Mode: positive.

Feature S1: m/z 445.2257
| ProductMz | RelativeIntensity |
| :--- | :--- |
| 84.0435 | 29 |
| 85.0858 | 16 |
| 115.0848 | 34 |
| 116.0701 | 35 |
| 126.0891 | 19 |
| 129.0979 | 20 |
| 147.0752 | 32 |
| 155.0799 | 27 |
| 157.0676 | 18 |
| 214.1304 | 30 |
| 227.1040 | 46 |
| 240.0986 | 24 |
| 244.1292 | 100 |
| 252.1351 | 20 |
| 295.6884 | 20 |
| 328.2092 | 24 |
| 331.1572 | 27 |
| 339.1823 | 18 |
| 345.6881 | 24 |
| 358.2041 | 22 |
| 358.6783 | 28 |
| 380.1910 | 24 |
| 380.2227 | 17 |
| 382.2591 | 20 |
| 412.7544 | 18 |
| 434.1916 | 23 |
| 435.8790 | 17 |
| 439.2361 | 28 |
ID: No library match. No formula scored well. Small ions: 147.0752 C5H11N2O3+, 116.0701 C5H10NO2+, 84.0435 C4H6NO+. Commonly read as 84.0435 (glutamate or glutamine fragment), though other structures fit. RT = 166 s

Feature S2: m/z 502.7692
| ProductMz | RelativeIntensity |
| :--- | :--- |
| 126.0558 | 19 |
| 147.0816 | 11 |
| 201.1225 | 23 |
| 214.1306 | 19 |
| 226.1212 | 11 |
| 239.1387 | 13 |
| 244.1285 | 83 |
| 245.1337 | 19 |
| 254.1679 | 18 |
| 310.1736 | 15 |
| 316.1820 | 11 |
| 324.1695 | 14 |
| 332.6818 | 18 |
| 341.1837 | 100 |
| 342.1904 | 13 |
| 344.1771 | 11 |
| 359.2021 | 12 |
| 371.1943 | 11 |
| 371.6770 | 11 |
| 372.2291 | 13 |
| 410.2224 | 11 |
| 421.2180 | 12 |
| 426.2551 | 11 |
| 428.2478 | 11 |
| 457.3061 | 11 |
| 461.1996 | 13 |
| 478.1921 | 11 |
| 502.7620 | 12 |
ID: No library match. No formula scored well. Small ions: 126.0558 C6H8NO2+. RT = 162 s

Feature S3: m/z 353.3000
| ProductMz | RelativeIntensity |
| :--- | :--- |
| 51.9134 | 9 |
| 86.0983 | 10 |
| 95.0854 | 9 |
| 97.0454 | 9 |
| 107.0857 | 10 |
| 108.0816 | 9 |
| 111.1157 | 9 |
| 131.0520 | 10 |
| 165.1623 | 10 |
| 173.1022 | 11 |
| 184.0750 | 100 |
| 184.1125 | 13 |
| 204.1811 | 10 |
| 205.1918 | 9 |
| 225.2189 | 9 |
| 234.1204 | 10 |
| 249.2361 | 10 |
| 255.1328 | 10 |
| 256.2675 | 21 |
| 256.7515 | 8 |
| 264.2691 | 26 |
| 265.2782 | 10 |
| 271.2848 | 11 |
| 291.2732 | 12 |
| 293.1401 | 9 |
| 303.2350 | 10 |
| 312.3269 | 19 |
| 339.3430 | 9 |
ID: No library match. No formula scored well. Small ions: 111.1157 C8H15+, 108.0816 C7H10N+, 107.0857 C8H11+, 95.0854 C7H11+. RT = 596 s

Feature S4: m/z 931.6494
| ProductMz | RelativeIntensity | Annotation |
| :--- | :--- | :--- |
| 95.0874 | 3 |  |
| 142.0227 | 4 |  |
| 147.1134 | 4 | C6H15N2O2+ |
| 155.0106 | 5 | C3H8O5P+ |
| 158.1206 | 4 |  |
| 184.0749 | 3 |  |
| 204.0916 | 4 |  |
| 205.2563 | 4 |  |
| 220.7488 | 3 |  |
| 233.9169 | 4 |  |
| 294.3263 | 4 |  |
| 312.3286 | 7 |  |
| 315.2632 | 4 | C17H35N2O3+ |
| 327.1008 | 4 |  |
| 361.1860 | 4 |  |
| 367.1378 | 6 |  |
| 370.6885 | 4 |  |
| 448.3155 | 9 | C23H47NO5P+ |
| 466.3289 | 100 |  |
| 467.3312 | 37 |  |
| 468.3320 | 11 |  |
| 470.3669 | 5 |  |
| 488.3027 | 5 |  |
| 513.3127 | 4 |  |
| 589.5352 | 3 |  |
| 628.5500 | 3 |  |
| 792.5880 | 4 |  |
| 929.4869 | 4 |  |
ID: Ion formula probably C46H97N2O12P2+. A better scan would help confirm this. RT = 459 s

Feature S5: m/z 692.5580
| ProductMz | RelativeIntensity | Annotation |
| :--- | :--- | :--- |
| 86.1002 | 9 |  |
| 109.0677 | 8 |  |
| 125.0029 | 9 |  |
| 138.0545 | 8 | C7H8NO2+ |
| 184.0759 | 100 | C12H10NO+ |
| 185.1176 | 10 | C10H17O3+ |
| 186.0817 | 9 |  |
| 219.0982 | 9 |  |
| 270.3189 | 9 |  |
| 298.0587 | 8 |  |
| 313.2867 | 9 | C23H37+ |
| 328.3427 | 10 |  |
| 329.2077 | 9 | C14H34O6P+ |
| 337.2888 | 9 | C25H37+ |
| 340.3257 | 10 |  |
| 352.2400 | 11 |  |
| 356.2995 | 10 |  |
| 363.2593 | 9 |  |
| 365.2134 | 9 |  |
| 371.2211 | 10 |  |
| 377.2668 | 25 | C23H37O4+ |
| 393.2583 | 9 |  |
| 393.3253 | 9 |  |
| 414.2664 | 9 |  |
| 433.1073 | 10 |  |
| 551.5211 | 13 |  |
| 552.5332 | 16 | C35H70NO3+ loss of C3H9O4P |
| 553.5339 | 10 |  |
ID: Likely the lipid PC O-30:0 (C38H78NO7P, [M+H]+). RT = 483 s

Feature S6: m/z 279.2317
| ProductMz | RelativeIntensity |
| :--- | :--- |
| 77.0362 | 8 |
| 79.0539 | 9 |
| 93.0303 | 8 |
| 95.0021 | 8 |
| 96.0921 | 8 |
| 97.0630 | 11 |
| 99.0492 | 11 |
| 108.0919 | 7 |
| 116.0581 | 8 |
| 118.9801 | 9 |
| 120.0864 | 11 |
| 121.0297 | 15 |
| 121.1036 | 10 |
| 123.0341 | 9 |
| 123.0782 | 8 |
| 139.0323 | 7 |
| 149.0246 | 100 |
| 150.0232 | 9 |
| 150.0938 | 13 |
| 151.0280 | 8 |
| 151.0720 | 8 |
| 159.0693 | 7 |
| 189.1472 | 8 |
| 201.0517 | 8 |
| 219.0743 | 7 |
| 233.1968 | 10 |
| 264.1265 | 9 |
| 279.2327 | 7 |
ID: Ion formula probably C18H31O2+. Some main peaks are unassigned, so the spectrum may be mixed. RT = 493 s

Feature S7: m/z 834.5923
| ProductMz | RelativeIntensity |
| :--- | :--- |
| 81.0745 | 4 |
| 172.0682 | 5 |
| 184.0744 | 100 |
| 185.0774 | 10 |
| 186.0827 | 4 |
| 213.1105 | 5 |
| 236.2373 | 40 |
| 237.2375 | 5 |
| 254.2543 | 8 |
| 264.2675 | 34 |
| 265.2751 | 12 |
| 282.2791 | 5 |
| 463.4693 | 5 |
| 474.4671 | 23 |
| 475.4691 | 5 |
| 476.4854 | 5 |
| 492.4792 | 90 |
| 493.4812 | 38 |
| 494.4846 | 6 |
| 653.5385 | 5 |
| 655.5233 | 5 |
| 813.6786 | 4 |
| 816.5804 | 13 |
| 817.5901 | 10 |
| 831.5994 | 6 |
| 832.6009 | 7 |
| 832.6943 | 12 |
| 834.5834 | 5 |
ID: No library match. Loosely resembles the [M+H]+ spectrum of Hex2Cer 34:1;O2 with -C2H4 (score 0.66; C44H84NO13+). No formula scored well. Losses from the precursor: H2O to 816.5804. RT = 583 s

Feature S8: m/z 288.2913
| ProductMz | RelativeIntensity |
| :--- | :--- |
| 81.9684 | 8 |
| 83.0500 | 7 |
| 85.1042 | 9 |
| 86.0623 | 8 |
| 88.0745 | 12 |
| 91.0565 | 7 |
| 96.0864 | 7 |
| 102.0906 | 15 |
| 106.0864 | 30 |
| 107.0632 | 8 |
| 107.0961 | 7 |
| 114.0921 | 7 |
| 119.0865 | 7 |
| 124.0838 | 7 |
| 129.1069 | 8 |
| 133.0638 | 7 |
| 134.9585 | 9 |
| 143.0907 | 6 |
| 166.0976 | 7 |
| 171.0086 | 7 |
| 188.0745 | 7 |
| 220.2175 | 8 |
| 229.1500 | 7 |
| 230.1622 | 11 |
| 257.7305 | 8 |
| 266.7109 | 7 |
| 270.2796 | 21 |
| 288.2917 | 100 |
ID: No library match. Tentative formulas, best first: C17H38NO2+ (score 0.44, explains 35%). Losses from the precursor: H2O to 270.2796. Small ions: 106.0864 C4H12NO2+, 83.0500 C5H7O+. RT = 338 s

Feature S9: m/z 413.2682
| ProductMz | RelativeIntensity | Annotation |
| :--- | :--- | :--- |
| 86.1000 | 9 |  |
| 95.0853 | 6 | C7H11+ |
| 97.1041 | 7 |  |
| 103.0555 | 6 |  |
| 105.0752 | 8 |  |
| 110.1059 | 9 |  |
| 126.1001 | 6 |  |
| 137.1403 | 8 |  |
| 171.0058 | 26 |  |
| 189.0180 | 35 |  |
| 190.0202 | 7 |  |
| 200.1338 | 8 |  |
| 237.0738 | 7 |  |
| 240.1844 | 8 |  |
| 242.2870 | 6 |  |
| 264.2684 | 7 |  |
| 272.3039 | 7 |  |
| 301.1412 | 72 | C16H22NaO4+ loss of C8H16 |
| 301.1910 | 9 |  |
| 305.1507 | 6 |  |
| 331.3348 | 9 |  |
| 343.1877 | 7 | C19H28NaO4+ loss of C5H10 |
| 353.3556 | 7 |  |
| 378.3355 | 7 |  |
| 395.3179 | 7 |  |
| 398.3154 | 8 |  |
| 411.2206 | 7 |  |
| 413.2685 | 100 | C24H38NaO4+ (precursor) |
ID: [M+Na]+ of C24H38O4; a weak lead is Diisooctyl phthalate, CC(C)CCCCCOC(=O)c1ccccc1C(=O)OCCCCCC(C)C or something close to it. Likely class: Benzene and substituted derivatives. RT = 596 s.
Chance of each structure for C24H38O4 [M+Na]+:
  Dioctyl Phthalate, CCCCCCCCOC(=O)c1ccccc1C(=O)OCCCCCCCC 0.30
  Diisooctyl phthalate, CC(C)CCCCCOC(=O)c1ccccc1C(=O)OCCCCCC(C)C 0.09
  something else 0.61

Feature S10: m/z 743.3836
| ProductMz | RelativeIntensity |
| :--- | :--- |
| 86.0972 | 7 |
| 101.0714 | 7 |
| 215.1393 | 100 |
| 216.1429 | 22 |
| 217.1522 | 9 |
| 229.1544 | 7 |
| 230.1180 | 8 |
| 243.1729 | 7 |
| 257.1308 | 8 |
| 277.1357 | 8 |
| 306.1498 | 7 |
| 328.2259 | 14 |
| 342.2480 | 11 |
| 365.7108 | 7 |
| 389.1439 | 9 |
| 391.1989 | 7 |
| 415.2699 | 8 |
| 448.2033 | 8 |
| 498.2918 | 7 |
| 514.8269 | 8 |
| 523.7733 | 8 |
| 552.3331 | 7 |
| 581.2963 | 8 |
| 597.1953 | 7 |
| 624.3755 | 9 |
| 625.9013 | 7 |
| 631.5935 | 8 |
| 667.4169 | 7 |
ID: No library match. No formula scored well. Small ions: 101.0714 C4H9N2O+, 86.0972 C5H12N+. RT = 273 s

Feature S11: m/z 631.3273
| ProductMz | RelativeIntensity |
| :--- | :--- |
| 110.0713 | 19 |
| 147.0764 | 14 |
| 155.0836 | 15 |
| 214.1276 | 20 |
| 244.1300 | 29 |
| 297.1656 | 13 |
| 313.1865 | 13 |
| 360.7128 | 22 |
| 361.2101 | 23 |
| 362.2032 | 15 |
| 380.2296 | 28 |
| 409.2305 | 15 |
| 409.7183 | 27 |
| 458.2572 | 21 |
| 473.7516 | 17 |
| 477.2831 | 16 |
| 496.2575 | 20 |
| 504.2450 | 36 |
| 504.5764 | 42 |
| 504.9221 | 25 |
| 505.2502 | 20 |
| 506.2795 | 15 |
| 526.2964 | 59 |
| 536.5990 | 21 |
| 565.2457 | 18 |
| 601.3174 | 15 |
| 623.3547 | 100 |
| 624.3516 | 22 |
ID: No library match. No formula scored well. Losses from the precursor: CH2O to 601.3174. RT = 177 s

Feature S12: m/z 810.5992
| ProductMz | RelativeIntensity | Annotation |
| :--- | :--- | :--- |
| 87.0981 | 10 |  |
| 146.9752 | 10 |  |
| 171.0867 | 11 |  |
| 183.8998 | 8 |  |
| 183.9213 | 12 |  |
| 184.0751 | 100 | C12H10NO+ |
| 185.0810 | 14 |  |
| 186.0735 | 8 |  |
| 189.1502 | 8 |  |
| 264.2685 | 9 | C18H34N+ |
| 281.1529 | 8 | C19H21O2+ |
| 301.1415 | 9 |  |
| 327.2952 | 9 |  |
| 335.2510 | 8 |  |
| 341.3030 | 19 | C21H41O3+ |
| 343.3355 | 9 | C25H43+ |
| 352.2585 | 8 | C17H39NO4P+ |
| 365.2322 | 12 | C21H33O5+ |
| 395.3620 | 8 |  |
| 469.1221 | 8 |  |
| 486.2924 | 15 |  |
| 581.3351 | 8 |  |
| 616.3603 | 8 |  |
| 626.5336 | 9 |  |
| 627.5343 | 11 | C41H71O4+ loss of C5H14NO4P |
| 684.2899 | 8 |  |
| 808.6129 | 10 |  |
| 810.5956 | 15 | C46H85NO8P+ (precursor) |
ID: Likely the lipid PC 38:4 (C46H84NO8P, [M+H]+). RT = 426 s

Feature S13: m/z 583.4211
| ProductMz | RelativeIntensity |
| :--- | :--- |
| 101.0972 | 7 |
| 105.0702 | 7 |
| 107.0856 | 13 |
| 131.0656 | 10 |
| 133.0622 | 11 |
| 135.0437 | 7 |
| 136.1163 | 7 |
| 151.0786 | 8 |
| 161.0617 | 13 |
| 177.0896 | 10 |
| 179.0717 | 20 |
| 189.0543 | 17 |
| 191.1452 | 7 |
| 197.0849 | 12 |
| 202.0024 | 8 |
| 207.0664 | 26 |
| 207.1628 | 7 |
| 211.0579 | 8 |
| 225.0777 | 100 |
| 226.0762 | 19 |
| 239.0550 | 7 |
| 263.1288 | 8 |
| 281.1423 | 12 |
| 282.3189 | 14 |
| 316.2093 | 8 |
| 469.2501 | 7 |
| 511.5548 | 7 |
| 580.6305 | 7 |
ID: Ion formula probably C33H59O8+. This ion alone may not settle the call. RT = 626 s

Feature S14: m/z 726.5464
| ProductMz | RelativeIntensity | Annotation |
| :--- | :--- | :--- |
| 109.1024 | 9 |  |
| 123.1195 | 11 |  |
| 146.9849 | 7 | C4H4O4P+ |
| 149.1603 | 7 |  |
| 184.0748 | 43 | C12H10NO+ |
| 263.2339 | 10 |  |
| 279.2688 | 7 | C19H35O+ |
| 307.2966 | 10 |  |
| 337.2757 | 100 |  |
| 338.2769 | 13 |  |
| 339.2926 | 86 | C24H37N+• |
| 340.2897 | 10 |  |
| 363.2905 | 52 | C23H39O3+ |
| 364.2598 | 25 | C18H39NO4P+ |
| 364.2952 | 21 |  |
| 365.3034 | 11 | C23H41O3+ |
| 390.2793 | 19 | C27H36NO+ |
| 392.2949 | 10 | C27H38NO+ |
| 445.3438 | 7 | C25H50O4P+ |
| 542.4910 | 38 | C36H64NO2+ loss of C5H13O5P |
| 543.4943 | 14 |  |
| 585.5262 | 12 | C39H69O3+ loss of C2H8NO4P |
| 586.5231 | 8 |  |
| 587.5408 | 25 | C39H71O3+ loss of C2H6NO4P |
| 588.5474 | 7 |  |
| 666.4800 | 48 |  |
| 667.4904 | 15 | C38H70NO6P+• |
| 724.5201 | 8 |  |
ID: Ion formula probably C41H77NO7P+. A better scan would help confirm this. RT = 533 s

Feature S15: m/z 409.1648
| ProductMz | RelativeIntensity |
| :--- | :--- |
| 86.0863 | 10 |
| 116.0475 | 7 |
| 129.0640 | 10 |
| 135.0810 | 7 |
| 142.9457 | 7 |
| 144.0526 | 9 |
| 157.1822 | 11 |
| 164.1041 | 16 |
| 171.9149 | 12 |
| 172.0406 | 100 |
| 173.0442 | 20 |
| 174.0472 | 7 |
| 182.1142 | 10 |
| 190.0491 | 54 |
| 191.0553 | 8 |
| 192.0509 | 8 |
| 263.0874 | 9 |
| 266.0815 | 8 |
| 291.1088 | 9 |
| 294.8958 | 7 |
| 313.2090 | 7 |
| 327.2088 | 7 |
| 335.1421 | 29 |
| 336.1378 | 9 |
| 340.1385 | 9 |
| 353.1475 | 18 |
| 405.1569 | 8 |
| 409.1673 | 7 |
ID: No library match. No formula scored well. Small ions: 135.0810 C9H11O+. RT = 343 s

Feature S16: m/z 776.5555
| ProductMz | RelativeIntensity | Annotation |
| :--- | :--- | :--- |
| 97.1042 | 5 |  |
| 113.0984 | 4 |  |
| 117.0775 | 5 |  |
| 121.0664 | 4 |  |
| 155.0107 | 4 | C3H8O5P+ |
| 184.0740 | 100 | C5H15NO4P+ |
| 184.1004 | 5 |  |
| 185.0782 | 13 |  |
| 186.0808 | 8 |  |
| 204.0894 | 8 |  |
| 205.1281 | 4 |  |
| 215.1437 | 4 | C15H19O+ |
| 336.1940 | 4 |  |
| 351.8366 | 4 |  |
| 361.2697 | 5 |  |
| 385.2758 | 25 |  |
| 387.2874 | 9 | C25H39O3+ |
| 388.2920 | 5 |  |
| 389.3187 | 7 |  |
| 392.2925 | 6 |  |
| 590.5666 | 4 |  |
| 591.5106 | 5 |  |
| 635.5412 | 6 | C43H71O3+ loss of C2H8NO4P |
| 637.5547 | 4 | C43H73O3+ loss of C2H6NO4P |
| 766.5696 | 4 |  |
| 772.6235 | 6 |  |
| 773.6115 | 6 |  |
| 774.6201 | 4 |  |
ID: Ion formula probably C45H79NO7P+. RT = 493 s

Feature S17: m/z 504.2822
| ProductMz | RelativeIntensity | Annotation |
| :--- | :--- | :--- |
| 86.0971 | 18 | C5H12N+ |
| 87.0611 | 15 |  |
| 108.0570 | 16 | C7H8O+• |
| 110.0999 | 16 |  |
| 116.0717 | 31 |  |
| 120.0844 | 36 |  |
| 126.0562 | 35 |  |
| 129.1025 | 28 | C6H13N2O+ |
| 159.0946 | 18 |  |
| 167.1207 | 23 |  |
| 189.1311 | 17 |  |
| 195.1131 | 50 | C10H15N2O2+ |
| 196.1203 | 16 |  |
| 199.1792 | 22 |  |
| 213.1232 | 100 | C10H17N2O3+ |
| 214.1273 | 16 |  |
| 229.1622 | 15 |  |
| 237.1325 | 21 | C10H21O6+ |
| 237.2396 | 17 |  |
| 243.1320 | 21 | C9H17N5O3+• |
| 263.1424 | 20 | C19H19O+ |
| 292.1623 | 21 | C10H22N5O5+ |
| 298.1616 | 16 | C13H22N4O4+• |
| 310.1788 | 85 | C20H24NO2+ loss of C5H14N4O4 |
| 407.2289 | 56 | C20H31N4O5+ loss of C5H7NO |
| 408.2298 | 28 |  |
| 452.7477 | 16 |  |
| 504.2888 | 44 |  |
ID: Ion formula probably C25H38N5O6+. RT = 192 s.
Chance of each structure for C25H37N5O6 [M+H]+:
  O=C(O)C1CCCN1C(=O)C1CCCN1C(=O)C1CCCN1C(=O)C1CCCN1C(=O)C1CCCN1 0.12
  something else 0.88

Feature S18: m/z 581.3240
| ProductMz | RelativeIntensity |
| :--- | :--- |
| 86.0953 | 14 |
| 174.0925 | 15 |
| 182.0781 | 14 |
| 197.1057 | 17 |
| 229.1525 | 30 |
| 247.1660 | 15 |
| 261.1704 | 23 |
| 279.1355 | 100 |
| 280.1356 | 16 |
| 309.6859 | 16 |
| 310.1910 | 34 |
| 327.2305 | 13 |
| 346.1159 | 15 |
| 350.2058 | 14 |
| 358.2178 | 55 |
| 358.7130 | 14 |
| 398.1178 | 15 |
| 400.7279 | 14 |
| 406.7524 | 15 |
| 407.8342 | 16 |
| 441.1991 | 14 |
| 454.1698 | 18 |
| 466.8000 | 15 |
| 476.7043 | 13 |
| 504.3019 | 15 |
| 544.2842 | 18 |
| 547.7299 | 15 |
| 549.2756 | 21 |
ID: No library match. No formula scored well. Small ions: 86.0953 C5H12N+. RT = 202 s

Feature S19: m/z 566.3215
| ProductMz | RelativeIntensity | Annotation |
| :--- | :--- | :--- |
| 86.0973 | 10 | C5H12N+ |
| 97.1003 | 10 | C7H13+ |
| 104.1048 | 18 |  |
| 118.0885 | 9 |  |
| 125.0010 | 12 |  |
| 140.0726 | 10 |  |
| 153.0084 | 9 |  |
| 161.1293 | 9 |  |
| 184.0726 | 100 |  |
| 189.0759 | 9 |  |
| 223.0199 | 8 |  |
| 249.1422 | 10 |  |
| 255.1837 | 8 |  |
| 279.1741 | 10 | C20H23O+ |
| 295.1347 | 12 |  |
| 307.1976 | 9 |  |
| 324.2525 | 10 |  |
| 334.2543 | 8 |  |
| 335.2144 | 10 |  |
| 354.2795 | 11 | C24H36NO+ |
| 358.6781 | 11 |  |
| 383.2565 | 10 |  |
| 398.1532 | 9 |  |
| 463.2247 | 9 |  |
| 493.3742 | 10 |  |
| 507.2463 | 23 | C25H41NaO7P+ loss of C3H9N |
| 552.3401 | 15 |  |
| 566.3187 | 14 | C28H50NNaO7P+ (precursor) |
ID: Ion formula probably C28H50NNaO7P+. Likely class: Glycerophospholipids. RT = 392 s

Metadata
Organism listed for the study: Pseudomonas aeruginosa group
MS platform: maXis
Study design: Sputum samples from people with cystic fibrosis, healthy controls and a control group were grown in artificial media mimicking the CF lung at different pH values. The design tests how medium pH affects the metabolome of the resulting cultures. Raw sputum samples are also included.
Material: sputum (uncultured)
Health: cystic fibrosis
Study: WinCF pH Experiments
Tags: cystic fibrosis
